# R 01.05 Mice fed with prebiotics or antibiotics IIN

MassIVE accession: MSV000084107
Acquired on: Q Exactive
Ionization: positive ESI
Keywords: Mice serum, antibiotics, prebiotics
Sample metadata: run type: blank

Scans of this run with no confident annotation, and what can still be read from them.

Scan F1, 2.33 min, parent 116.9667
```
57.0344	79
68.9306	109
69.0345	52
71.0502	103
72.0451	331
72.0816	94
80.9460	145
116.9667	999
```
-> Losses from the precursor: 2 H2O to 80.9460.

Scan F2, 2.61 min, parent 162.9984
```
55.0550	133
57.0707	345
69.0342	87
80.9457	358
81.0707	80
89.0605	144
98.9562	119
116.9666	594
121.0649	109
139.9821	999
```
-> Reads as inorganic or metal-containing ion.

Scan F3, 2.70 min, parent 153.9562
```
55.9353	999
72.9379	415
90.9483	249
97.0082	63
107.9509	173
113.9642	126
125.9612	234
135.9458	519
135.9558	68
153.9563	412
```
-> Reads as inorganic or metal-containing ion.

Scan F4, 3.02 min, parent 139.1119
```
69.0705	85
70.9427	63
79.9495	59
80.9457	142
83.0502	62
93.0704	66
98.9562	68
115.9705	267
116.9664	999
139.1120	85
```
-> Ion formula probably C9H15O+. The call may need more than this one scan. Some main peaks are unassigned, so the spectrum may be mixed.

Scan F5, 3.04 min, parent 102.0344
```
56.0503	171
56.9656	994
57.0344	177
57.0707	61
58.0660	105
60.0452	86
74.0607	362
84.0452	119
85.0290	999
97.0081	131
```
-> Unknown.

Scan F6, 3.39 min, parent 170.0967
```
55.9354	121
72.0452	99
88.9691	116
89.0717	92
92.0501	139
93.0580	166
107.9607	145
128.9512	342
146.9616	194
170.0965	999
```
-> Ion formula probably C12H12N+.

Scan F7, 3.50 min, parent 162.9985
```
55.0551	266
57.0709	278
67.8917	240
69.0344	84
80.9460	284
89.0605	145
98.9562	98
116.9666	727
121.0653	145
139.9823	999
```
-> Reads as inorganic or metal-containing ion.

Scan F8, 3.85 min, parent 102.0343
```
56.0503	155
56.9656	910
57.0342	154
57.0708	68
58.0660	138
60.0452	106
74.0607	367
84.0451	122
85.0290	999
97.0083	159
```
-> No annotation.

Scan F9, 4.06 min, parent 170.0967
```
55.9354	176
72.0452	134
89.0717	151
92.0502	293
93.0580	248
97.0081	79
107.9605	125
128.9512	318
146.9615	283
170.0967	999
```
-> Ion formula probably C12H12N+.

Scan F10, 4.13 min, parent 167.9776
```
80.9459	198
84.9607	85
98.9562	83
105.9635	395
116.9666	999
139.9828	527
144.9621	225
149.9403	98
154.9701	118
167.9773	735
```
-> Reads as inorganic or metal-containing ion.

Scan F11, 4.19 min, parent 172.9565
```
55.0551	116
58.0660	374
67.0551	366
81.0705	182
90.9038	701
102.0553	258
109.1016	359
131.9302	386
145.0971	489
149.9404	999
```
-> Reads as inorganic or metal-containing ion.

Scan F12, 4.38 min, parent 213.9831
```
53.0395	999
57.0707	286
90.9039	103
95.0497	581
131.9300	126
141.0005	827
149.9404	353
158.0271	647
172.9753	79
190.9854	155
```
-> No confident match or formula.

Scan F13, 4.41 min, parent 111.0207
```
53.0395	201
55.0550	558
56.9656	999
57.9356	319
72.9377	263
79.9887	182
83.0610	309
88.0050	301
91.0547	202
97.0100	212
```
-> Not annotated.

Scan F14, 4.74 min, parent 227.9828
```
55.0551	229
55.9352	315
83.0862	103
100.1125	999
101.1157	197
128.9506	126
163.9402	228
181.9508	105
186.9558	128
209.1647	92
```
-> Unknown.

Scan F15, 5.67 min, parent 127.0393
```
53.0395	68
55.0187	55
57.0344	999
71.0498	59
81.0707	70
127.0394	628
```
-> Ion formula probably C6H7O3+.
Assigned peaks: 53.0395: C4H5+; 55.0187: C3H3O+; 57.0344: C3H5O+; 71.0498: C4H7O+; 127.0394: C6H7O3+ (precursor)

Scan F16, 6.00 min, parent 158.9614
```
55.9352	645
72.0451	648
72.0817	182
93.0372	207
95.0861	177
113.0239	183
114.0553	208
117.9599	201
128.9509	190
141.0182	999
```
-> Probably not a sample metabolite as such: iron adduct ion, FeC3H5NO3+.

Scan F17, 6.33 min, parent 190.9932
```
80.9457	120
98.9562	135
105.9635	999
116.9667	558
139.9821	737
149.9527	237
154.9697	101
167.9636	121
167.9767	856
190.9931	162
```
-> Reads as inorganic or metal-containing ion.

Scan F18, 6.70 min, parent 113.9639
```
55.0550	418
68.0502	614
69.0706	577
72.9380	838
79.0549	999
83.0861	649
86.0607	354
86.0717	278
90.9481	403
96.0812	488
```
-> Probably not a sample metabolite as such: iron adduct ion, FeC2H4NO+. A better scan would help confirm this.

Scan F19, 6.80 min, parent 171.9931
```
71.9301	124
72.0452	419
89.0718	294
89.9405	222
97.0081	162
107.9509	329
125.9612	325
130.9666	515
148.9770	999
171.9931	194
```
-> Reads as inorganic or metal-containing ion.

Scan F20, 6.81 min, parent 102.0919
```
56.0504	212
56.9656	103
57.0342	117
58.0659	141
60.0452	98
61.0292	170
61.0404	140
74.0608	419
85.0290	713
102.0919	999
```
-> Composition C5H12NO+; not identified further.

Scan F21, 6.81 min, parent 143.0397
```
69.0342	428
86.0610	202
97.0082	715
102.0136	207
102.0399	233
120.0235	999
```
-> Unknown.

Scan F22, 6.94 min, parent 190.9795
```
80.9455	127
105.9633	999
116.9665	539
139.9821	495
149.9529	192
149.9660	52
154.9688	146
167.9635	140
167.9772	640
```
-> Reads as inorganic or metal-containing ion.

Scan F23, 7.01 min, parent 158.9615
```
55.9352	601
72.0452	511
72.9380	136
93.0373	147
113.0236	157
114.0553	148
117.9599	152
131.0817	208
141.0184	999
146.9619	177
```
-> Probably not a sample metabolite as such: iron adduct ion, FeC3H5NO3+. A better scan would help confirm this.

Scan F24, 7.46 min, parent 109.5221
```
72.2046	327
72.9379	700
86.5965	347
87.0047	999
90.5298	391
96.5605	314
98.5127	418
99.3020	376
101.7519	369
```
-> Reads as inorganic or metal-containing ion. A better scan would help confirm this.

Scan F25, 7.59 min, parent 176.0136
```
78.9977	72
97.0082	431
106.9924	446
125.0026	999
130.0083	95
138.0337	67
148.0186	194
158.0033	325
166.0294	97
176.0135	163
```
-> Losses from the precursor: H2O to 158.0033, CO to 148.0186.

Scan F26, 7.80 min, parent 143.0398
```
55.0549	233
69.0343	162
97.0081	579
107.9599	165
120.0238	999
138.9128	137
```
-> No confident match or formula.

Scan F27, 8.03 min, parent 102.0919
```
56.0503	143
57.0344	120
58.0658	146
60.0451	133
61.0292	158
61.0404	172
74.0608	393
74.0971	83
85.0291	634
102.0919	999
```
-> Composition C5H12NO+; not identified further.

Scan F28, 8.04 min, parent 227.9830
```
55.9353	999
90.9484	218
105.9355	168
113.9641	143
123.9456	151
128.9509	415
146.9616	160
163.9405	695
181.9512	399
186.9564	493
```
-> Reads as inorganic or metal-containing ion.

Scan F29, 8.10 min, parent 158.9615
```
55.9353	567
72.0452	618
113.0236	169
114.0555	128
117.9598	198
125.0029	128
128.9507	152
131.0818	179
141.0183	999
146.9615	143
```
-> Losses from the precursor: CH2O to 128.9507.

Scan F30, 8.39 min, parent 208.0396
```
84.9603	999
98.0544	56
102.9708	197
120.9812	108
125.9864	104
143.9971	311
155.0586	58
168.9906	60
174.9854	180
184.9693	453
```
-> Probably not a sample metabolite as such: calcium adduct ion, CaC7H10N3O2+.

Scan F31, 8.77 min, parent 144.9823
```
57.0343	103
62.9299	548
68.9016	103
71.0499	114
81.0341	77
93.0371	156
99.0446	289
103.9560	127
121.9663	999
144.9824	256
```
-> Reads as inorganic or metal-containing ion.

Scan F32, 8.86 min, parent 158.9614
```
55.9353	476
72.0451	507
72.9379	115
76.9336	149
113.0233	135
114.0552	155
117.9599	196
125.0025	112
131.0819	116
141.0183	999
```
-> Unknown.

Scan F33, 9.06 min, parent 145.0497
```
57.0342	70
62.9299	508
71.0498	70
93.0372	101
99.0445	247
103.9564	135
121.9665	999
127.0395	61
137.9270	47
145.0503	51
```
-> Composition C6H9O4+; not identified further. Some main peaks are unassigned, so the spectrum may be mixed.

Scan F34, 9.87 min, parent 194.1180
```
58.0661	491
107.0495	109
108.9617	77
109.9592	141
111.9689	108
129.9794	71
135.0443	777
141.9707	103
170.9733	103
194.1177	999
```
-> Ion formula probably C11H16NO2+. The call may need more than this one scan.
Ranked candidates for C11H16NO2 [M]+: 0.41 (4-carboxyphenyl)methyl-trimethylazanium, C[N+](C)(C)Cc1ccc(C(=O)O)cc1; 0.04 (3-carboxyphenyl)methyl-trimethylazanium, C[N+](C)(C)Cc1cccc(C(=O)O)c1; 0.55 something else
Assigned peaks: 58.0661: C3H8N+; 107.0495: C7H7O+; 135.0443: C8H7O2+; 194.1177: C11H16NO2+ (precursor)
